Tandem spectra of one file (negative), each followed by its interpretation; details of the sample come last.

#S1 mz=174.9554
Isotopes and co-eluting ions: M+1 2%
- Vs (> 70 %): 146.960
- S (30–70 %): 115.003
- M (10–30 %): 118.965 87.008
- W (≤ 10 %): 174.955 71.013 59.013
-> Likely inorganic or metal-containing ion. Elutes at 611 s. Energy setting: 30.

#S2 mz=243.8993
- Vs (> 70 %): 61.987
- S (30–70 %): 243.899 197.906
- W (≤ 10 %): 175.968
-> Likely inorganic or metal-containing ion. This scan alone may not settle the call. Elutes at 611 s. Energy setting: 30.

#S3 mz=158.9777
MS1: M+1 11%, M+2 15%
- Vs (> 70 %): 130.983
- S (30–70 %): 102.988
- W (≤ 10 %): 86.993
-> Reads as magnesium adduct ion (MgC3H3O6-). Elutes at 611 s. Energy setting: 30.

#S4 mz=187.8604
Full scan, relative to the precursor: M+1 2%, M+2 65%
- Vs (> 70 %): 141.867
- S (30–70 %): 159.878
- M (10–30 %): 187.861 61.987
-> Likely inorganic or metal-containing ion. Elutes at 612 s. Energy setting: 30.

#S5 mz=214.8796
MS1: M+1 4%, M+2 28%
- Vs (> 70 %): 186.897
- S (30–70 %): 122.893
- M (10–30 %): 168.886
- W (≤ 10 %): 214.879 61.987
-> Likely inorganic or metal-containing ion. Elutes at 612 s. Energy setting: 30.

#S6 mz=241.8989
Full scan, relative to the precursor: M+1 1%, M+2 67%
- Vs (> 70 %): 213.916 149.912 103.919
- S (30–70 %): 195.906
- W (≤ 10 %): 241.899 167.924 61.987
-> Likely inorganic or metal-containing ion. Elutes at 613 s. Energy setting: 30.

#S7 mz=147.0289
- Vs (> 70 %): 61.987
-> Composition C5H7O5-; not identified further. This scan alone may not settle the call. Much of the strong signal is not assigned to this ion. The spectrum may be mixed. Elutes at 613 s. Energy setting: 30.

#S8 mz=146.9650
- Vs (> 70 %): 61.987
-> Likely inorganic or metal-containing ion. This scan alone may not settle the call. Elutes at 613 s. Energy setting: 30.

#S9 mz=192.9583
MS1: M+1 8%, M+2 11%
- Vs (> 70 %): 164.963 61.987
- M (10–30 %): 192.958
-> Likely inorganic or metal-containing ion. This scan alone may not settle the call. Elutes at 613 s. Energy setting: 30.

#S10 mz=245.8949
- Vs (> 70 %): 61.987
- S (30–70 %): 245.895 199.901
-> Likely inorganic or metal-containing ion. This scan alone may not settle the call. Elutes at 614 s. Energy setting: 30.

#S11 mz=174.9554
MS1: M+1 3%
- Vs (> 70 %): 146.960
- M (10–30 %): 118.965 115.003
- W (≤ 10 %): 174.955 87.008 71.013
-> Likely inorganic or metal-containing ion. Elutes at 614 s. Energy setting: 30.

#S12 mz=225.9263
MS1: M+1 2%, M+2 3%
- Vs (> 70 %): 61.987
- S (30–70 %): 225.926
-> Likely inorganic or metal-containing ion. This scan alone may not settle the call. Elutes at 615 s. Energy setting: 30.

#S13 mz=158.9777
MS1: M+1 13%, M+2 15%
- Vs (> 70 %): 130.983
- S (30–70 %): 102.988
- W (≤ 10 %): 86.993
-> Reads as magnesium adduct ion (MgC3H3O6-). Elutes at 615 s. Energy setting: 30.

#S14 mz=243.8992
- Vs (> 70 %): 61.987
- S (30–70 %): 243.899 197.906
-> Likely inorganic or metal-containing ion. This scan alone may not settle the call. Elutes at 615 s. Energy setting: 30.

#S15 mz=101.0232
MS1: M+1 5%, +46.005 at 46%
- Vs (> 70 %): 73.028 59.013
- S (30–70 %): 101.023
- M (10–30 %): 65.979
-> Ion formula probably C4H5O3-. This scan alone may not settle the call. Elutes at 615 s. Energy setting: 30.
Peak assignments: m/z 59.013 C2H3O2-; m/z 73.028 C3H5O2-; m/z 101.023 C4H5O3- (precursor)

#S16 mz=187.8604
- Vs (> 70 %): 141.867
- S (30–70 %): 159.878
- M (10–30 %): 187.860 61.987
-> Likely inorganic or metal-containing ion. Elutes at 615 s. Energy setting: 30.

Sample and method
Species: Arabidopsis thaliana
Mass spectrometer: Thermo Q Exactive HF hybrid Orbitrap
Run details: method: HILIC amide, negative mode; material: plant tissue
Project: Arabidopsis Nit1 knockout metabolomics
Repository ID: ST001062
